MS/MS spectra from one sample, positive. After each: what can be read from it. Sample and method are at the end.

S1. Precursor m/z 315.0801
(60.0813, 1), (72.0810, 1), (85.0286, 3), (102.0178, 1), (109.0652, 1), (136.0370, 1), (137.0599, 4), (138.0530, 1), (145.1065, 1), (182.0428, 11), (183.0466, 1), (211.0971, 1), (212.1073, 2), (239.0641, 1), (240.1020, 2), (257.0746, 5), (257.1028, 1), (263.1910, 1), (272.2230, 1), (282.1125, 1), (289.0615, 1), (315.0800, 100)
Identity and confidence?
[M+Na]+ of C10H16N2O8, probably EDTA, O=C(O)CN(CCN(CC(=O)O)CC(=O)O)CC(=O)O. Class: Carboxylic acids and derivatives. RT = 2.0 min.
Structure candidates for C10H16N2O8 [M+Na]+, most likely first: EDTA, O=C(O)CN(CCN(CC(=O)O)CC(=O)O)CC(=O)O: 0.72 | C=C(OO)N(CCN(CC(=O)O)CC(=O)O)C(=C)OO: 0.07 | O=CC(O)N(CCN(CC(=O)O)CC(=O)O)CC(=O)O: 0.06 | O=COCN(CCN(CC(=O)O)CC(=O)O)CC(=O)O: 0.04 | none of these: 0.11
Assigned peaks: 60.0813: C3H10N+ | 72.0810: C4H10N+ | 85.0286: C4H5O2+ | 102.0178: C3H4NO3+ | 109.0652: C7H9O+ | 136.0370: C5H7NNaO2+ | 137.0599: C8H9O2+ | 138.0530: C5H9NNaO2+ | 182.0428: C6H9NNaO4+ | 239.0641: C8H12N2NaO5+ | 257.0746: C8H14N2NaO6+ | 315.0800: C10H16N2NaO8+ precursor

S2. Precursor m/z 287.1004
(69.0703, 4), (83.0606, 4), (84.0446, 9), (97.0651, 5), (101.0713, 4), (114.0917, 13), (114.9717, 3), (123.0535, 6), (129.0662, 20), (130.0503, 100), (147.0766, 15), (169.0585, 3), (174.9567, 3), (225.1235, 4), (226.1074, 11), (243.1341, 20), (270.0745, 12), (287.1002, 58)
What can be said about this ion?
[M+Na]+ of C13H16N2O4; probably Phenylacetylglutamine, NC(=O)CCC(NC(=O)Cc1ccccc1)C(=O)O or a near isomer. Class: Carboxylic acids and derivatives. RT = 2.1 min.
Structure candidates for C13H16N2O4 [M+Na]+, most likely first: Phenylacetylglutamine, NC(=O)CCC(NC(=O)Cc1ccccc1)C(=O)O: 0.43 | 5-amino-2-[(3-methylbenzoyl)amino]-5-oxopentanoic acid, Cc1cccc(C(=O)NC(CCC(N)=O)C(=O)O)c1: 0.10 | 5-amino-2-[(4-methylbenzoyl)amino]-5-oxopentanoic acid, Cc1ccc(C(=O)NC(CCC(N)=O)C(=O)O)cc1 (in silico): 0.08 | none of these: 0.39
Assigned peaks: 84.0446: C4H6NO+ | 97.0651: C6H9O+ | 101.0713: C4H9N2O+ | 114.0917: C6H12NO+ | 123.0535: C4H8N2NaO+ | 129.0662: C5H9N2O2+ | 130.0503: C5H8NO3+ | 147.0766: C5H11N2O3+ | 270.0745: C13H13NNaO4+ | 287.1002: C13H16N2NaO4+ precursor

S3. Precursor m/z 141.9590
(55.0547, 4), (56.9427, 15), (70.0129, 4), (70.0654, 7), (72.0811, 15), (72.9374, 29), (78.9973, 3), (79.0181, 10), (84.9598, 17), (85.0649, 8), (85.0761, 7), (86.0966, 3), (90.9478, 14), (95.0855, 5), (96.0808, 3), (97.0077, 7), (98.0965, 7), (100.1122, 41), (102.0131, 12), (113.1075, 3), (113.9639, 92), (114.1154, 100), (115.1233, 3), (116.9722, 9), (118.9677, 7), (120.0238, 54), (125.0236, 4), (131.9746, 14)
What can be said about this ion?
Probably not a sample metabolite as such: iron adduct ion, FeC3H4NO2+. RT = 2.2 min

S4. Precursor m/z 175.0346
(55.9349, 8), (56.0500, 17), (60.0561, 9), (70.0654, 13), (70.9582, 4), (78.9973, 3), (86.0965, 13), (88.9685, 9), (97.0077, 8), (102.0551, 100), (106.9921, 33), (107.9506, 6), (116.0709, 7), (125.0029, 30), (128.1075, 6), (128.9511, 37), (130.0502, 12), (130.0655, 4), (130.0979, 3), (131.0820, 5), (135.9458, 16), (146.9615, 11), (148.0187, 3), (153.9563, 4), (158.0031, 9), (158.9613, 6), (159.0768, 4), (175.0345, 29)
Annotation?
Reads as inorganic or metal-containing ion. A better scan would help confirm this. RT = 2.2 min

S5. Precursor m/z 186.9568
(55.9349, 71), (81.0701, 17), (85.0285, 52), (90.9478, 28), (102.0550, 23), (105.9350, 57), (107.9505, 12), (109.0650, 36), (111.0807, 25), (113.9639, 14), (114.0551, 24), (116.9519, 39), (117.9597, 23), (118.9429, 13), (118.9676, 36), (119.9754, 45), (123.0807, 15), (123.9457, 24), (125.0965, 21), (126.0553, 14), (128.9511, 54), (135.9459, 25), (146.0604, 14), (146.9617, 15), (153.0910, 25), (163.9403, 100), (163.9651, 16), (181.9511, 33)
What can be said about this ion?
Reads as inorganic or metal-containing ion. RT = 2.2 min

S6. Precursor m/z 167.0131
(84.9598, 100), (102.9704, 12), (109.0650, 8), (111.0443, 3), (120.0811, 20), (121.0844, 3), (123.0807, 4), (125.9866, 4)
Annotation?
Probably not a sample metabolite as such: calcium adduct ion, CaC5H7N2O2+. RT = 2.1 min

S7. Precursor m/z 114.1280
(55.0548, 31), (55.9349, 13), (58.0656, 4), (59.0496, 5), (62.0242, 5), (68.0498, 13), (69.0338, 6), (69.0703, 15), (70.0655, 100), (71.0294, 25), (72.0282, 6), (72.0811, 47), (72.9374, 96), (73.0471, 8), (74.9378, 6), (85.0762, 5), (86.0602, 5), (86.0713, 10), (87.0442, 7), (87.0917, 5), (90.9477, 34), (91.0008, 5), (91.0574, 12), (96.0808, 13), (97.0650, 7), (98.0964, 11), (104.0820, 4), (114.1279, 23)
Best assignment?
C7H16N+; most likely C7H15N as [M+H]+. No structure assigned. RT = 2.0 min

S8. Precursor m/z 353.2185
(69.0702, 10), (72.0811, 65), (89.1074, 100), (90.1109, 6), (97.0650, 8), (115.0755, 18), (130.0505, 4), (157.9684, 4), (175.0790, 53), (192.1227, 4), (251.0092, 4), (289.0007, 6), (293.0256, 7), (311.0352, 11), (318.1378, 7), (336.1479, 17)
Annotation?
Tentative composition C17H29N4O4+. Another ion of the same compound would help confirm this. RT = 2.0 min.
Assigned peaks: 69.0702: C5H9+ | 72.0811: C4H10N+ | 89.1074: C4H13N2+ | 97.0650: C6H9O+ | 115.0755: C6H11O2+ | 130.0505: C5H8NO3+ | 192.1227: C8H18NO4+

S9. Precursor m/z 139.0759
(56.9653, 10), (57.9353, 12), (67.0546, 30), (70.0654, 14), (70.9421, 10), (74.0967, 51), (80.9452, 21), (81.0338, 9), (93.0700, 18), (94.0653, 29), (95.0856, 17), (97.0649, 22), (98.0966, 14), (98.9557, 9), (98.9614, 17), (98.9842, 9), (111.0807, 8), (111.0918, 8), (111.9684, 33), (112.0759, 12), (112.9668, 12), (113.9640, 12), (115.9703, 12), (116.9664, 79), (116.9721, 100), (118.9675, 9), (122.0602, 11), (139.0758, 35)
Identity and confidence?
Mass differences fit C2H2O to 97.0649, CO2 to 95.0856, CH2O2 to 93.0700. Small ions: 111.0807 C7H11O+, 97.0649 C6H9O+, 95.0856 C7H11+, 94.0653 C6H8N+, 93.0700 C7H9+, 81.0338 C5H5O+, 74.0967 C4H12N+, 70.0654 C4H8N+, 67.0546 C5H7+. RT = 2.1 min

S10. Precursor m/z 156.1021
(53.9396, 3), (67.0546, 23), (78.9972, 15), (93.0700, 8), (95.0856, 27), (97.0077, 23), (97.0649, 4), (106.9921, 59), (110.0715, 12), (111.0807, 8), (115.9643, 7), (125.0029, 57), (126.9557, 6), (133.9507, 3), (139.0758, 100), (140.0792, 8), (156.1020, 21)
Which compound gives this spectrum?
Composition C8H14NO2+; not identified further. RT = 2.1 min

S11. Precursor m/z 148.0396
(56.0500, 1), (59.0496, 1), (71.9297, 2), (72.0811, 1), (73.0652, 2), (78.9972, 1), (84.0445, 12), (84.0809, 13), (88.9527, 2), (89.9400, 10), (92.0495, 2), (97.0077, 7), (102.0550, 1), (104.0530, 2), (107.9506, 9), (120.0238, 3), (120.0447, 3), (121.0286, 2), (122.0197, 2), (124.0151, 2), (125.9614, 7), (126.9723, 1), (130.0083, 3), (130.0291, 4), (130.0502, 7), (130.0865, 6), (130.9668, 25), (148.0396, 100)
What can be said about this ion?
Tentative composition C8H6NO2+. This spectrum alone may not be enough to confirm it. RT = 2.1 min

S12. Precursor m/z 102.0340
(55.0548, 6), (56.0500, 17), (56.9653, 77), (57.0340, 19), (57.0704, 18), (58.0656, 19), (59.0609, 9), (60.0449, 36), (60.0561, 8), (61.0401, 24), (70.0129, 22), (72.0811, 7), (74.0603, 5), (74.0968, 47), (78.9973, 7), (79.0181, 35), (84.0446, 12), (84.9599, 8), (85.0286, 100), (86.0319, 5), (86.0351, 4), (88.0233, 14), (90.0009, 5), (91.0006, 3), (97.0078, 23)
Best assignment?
Unassigned. RT = 2.1 min

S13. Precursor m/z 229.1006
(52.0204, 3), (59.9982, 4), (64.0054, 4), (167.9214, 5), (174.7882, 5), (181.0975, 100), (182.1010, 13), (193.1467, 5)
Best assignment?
C10H17N2O2S+; most likely C10H16N2O2S as [M+H]+. No structure assigned. A better scan would help confirm this. RT = 2.1 min.
Assigned peaks: 181.0975: C9H13N2O2+

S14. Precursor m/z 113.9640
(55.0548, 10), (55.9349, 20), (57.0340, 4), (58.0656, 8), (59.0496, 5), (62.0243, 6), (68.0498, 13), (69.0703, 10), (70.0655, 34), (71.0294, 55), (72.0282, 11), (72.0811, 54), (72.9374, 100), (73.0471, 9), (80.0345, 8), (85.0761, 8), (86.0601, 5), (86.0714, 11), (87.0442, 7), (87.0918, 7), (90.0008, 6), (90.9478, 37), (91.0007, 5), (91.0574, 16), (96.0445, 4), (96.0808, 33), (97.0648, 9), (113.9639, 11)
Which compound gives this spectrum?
Probably not a sample metabolite as such: iron adduct ion, FeC2H4NO+. A better scan would help confirm this. RT = 2.2 min

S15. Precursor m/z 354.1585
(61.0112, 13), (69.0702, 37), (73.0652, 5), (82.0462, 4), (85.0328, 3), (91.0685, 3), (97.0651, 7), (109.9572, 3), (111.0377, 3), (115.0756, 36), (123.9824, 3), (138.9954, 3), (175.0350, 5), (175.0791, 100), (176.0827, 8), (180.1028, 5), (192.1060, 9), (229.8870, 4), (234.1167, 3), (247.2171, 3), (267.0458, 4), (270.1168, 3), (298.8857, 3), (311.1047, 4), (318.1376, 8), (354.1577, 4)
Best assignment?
Tentative composition C14H28NO7S+. RT = 2.1 min.
Assigned peaks: 61.0112: C2H5S+ | 69.0702: C5H9+ | 73.0652: C4H9O+ | 97.0651: C6H9O+ | 115.0756: C6H11O2+ | 175.0791: C8H15O2S+ | 180.1028: C10H14NO2+ | 192.1060: C8H18NO2S+ | 318.1376: C14H24NO5S+ | 354.1577: C14H28NO7S+ precursor

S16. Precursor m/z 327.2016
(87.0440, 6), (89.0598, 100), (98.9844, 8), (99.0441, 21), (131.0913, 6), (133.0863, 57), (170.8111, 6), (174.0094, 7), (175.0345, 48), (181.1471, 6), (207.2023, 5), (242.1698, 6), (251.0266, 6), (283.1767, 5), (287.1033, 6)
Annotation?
[M+H]+ of C14H30O8; probably heptaethylene glycol, OCCOCCOCCOCCOCCOCCOCCO or a near isomer. Class: Organooxygen compounds. RT = 2.2 min.
Structure candidates for C14H30O8 [M+H]+, most likely first: heptaethylene glycol, OCCOCCOCCOCCOCCOCCOCCO: 0.45 | none of these: 0.55
Assigned peaks: 87.0440: C4H7O2+ | 89.0598: C4H9O2+ | 99.0441: C5H7O2+ | 133.0863: C6H13O3+

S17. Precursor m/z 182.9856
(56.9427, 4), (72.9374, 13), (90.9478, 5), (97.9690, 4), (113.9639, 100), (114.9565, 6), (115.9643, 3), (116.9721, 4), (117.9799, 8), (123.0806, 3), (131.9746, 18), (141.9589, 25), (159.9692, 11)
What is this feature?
Reads as inorganic or metal-containing ion. RT = 2.0 min

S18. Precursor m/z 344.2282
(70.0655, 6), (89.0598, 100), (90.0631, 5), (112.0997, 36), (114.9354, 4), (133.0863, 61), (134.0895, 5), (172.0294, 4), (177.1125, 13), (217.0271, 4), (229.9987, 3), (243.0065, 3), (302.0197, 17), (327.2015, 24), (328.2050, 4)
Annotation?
[M+NH4]+ of C14H30O8, probably heptaethylene glycol, OCCOCCOCCOCCOCCOCCOCCO. Class: Organooxygen compounds. RT = 2.2 min.
Structure candidates for C14H30O8 [M+NH4]+, most likely first: heptaethylene glycol, OCCOCCOCCOCCOCCOCCOCCO: 0.74 | none of these: 0.26
Assigned peaks: 89.0598: C4H9O2+ | 133.0863: C6H13O3+ | 177.1125: C8H17O4+ | 327.2015: C14H31O8+

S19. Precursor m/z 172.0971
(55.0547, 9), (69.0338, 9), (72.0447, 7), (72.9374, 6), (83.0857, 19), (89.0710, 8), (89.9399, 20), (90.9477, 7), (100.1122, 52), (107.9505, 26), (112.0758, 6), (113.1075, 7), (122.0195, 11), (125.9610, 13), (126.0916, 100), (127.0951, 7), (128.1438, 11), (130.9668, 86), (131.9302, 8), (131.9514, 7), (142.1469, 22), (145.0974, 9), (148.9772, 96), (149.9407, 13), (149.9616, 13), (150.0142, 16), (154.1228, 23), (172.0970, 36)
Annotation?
C8H14NO3+; most likely C8H13NO3 as [M+H]+. No structure assigned. Some main peaks are unassigned, so the spectrum may be mixed. RT = 2.1 min

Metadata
Sample origin: Homo sapiens
MS platform: Q Exactive
Study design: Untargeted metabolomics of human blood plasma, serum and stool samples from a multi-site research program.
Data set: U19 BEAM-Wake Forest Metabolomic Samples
Tags: Serum, Plasma, Fecal
Repository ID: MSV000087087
